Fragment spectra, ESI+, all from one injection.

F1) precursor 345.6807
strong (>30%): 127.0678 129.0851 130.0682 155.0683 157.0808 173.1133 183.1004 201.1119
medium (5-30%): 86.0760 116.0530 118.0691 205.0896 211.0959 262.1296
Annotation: Formula: undetermined. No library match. RT = 118 s

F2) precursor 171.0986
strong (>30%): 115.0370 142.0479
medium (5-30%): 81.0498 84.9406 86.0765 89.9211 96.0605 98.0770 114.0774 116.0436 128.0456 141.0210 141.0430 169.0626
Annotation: Tentative composition C7H16NaO3+. RT = 121 s

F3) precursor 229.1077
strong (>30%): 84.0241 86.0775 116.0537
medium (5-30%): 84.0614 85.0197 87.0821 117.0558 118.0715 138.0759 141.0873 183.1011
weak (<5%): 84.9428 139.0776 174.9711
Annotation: Tentative composition C11H17O5+. This spectrum alone may not be enough to confirm it. Much of the strong signal is not assigned to this ion. RT = 122 s

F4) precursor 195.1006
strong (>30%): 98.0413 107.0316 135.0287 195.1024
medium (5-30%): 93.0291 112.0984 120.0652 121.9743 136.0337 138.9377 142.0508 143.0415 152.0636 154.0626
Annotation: Tentative composition C11H15O3+. A better scan would help confirm this. Much of the strong signal is not assigned to this ion. RT = 124 s

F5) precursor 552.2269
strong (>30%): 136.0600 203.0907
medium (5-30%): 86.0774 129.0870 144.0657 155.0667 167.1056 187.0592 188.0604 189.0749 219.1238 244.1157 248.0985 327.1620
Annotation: Tentative composition C23H38NO14+. A better scan would help confirm this. RT = 125 s.
Assigned peaks: 136.0600: C4H10NO4+; 144.0657: C6H10NO3+; 187.0592: C8H11O5+; 189.0749: C8H13O5+; 203.0907: C9H15O5+; 219.1238: C10H19O5+

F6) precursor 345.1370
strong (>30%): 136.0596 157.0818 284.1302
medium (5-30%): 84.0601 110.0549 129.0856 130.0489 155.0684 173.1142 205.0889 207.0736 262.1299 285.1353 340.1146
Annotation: Low-mass fragments fit 130.0489 C5H8NO3+. Formula: undetermined. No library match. RT = 129 s

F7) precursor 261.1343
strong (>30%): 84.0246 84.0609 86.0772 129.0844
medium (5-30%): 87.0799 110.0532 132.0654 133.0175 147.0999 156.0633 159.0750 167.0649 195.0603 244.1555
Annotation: Formula: undetermined. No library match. RT = 130 s

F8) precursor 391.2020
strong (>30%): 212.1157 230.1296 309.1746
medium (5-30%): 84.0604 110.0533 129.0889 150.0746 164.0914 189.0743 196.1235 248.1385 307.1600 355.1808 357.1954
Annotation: Precursor loses 2 H2O to 355.1808. Formula: undetermined. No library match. RT = 133 s

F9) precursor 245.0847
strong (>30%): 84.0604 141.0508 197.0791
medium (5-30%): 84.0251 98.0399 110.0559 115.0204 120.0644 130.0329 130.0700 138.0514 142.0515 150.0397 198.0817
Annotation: Formula: undetermined. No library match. RT = 134 s

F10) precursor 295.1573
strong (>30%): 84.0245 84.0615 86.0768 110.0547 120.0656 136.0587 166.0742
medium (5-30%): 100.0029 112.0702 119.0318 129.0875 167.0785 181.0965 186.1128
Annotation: Formula: undetermined. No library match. RT = 135 s

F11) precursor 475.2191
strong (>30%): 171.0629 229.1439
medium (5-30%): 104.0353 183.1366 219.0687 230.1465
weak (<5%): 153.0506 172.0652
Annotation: Tentative composition C20H35N4O7S+. A better scan would help confirm this. RT = 155 s.
Assigned peaks: 153.0506: C3H9N2O5+; 171.0629: C6H9N3O3+•

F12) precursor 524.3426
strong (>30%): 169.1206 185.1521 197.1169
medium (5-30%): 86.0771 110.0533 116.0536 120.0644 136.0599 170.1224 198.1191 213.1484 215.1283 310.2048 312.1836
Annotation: Tentatively CC(C)CC(NC(=O)C(N)C(C)C)C(=O)N1CCCC1C(=O)NC(C(=O)N1CCCC1C(=O)O)C(C)C or a related isomer (C26H45N5O6, [M+H]+). A better scan would help confirm this. RT = 162 s.
Chance of each structure for C26H45N5O6 [M+H]+: CC(C)CC(NC(=O)C(N)C(C)C)C(=O)N1CCCC1C(=O)NC(C(=O)N1CCCC1C(=O)O)C(C)C 36%; CCC(C)C(NC(=O)C(N)C(C)C)C(=O)N1CCCC1C(=O)NC(C(=O)N1CCCC1C(=O)O)C(C)C (in silico) 4%; something else 60%
Assigned peaks: 136.0599: C4H10NO4+; 197.1169: C11H17O3+; 213.1484: C12H21O3+

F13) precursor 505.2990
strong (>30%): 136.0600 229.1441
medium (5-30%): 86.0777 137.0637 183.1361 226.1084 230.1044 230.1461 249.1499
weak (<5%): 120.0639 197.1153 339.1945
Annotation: Tentative composition C26H41N4O6+. A better scan would help confirm this. RT = 164 s.
Assigned peaks: 136.0600: C4H10NO4+; 226.1084: C11H16NO4+; 249.1499: C15H21O3+; 339.1945: C22H27O3+

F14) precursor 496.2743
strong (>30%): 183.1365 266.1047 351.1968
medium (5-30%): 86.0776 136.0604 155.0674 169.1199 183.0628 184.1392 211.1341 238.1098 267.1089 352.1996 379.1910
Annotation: C23H38N5O7+; most likely C23H37N5O7 as [M+H]+. No structure assigned. A better scan would help confirm this. RT = 164 s.
Chance of each structure for C23H37N5O7 [M+H]+: CCC(C)C(NC(=O)C1CCCN1C(=O)CNC(=O)C1CCC(=O)N1)C(=O)NC(C(=O)O)C(C)C (in silico) 12%; CC(C)CC(NC(=O)C1CCCN1C(=O)CNC(=O)C1CCC(=O)N1)C(=O)NC(C(=O)O)C(C)C (in silico) 3%; something else 85%
Assigned peaks: 136.0604: C4H10NO4+; 183.0628: C7H9N3O3+•; 211.1341: C12H19O3+; 379.1910: C22H25N3O3+•

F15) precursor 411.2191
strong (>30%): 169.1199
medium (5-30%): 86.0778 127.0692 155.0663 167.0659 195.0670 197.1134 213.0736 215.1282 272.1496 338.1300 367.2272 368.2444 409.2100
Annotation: C23H28FN4O2+; most likely C23H27FN4O2 as [M+H]+. No structure assigned. A better scan would help confirm this. RT = 177 s.
Chance of each structure for C23H27FN4O2 [M+H]+: Famitinib, CCN(CC)CCN1CCc2[nH]c(C=C3C(=O)Nc4ccc(F)cc43)c(C)c2C1=O 37%; something else 63%
Assigned peaks: 215.1282: C12H15N4+; 338.1300: C19H17FN3O2+; 367.2272: C22H28FN4+

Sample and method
MS platform: maXis
Run details: method: polar C18 reverse phase, positive ESI, maXis Q-ToF; time: 72 h anaerobic incubation; run type: medium control; extract: methanol; strain: Gardnerella vaginalis JCP8017A; medium: reinforced clostridial medium with bile salts
Title: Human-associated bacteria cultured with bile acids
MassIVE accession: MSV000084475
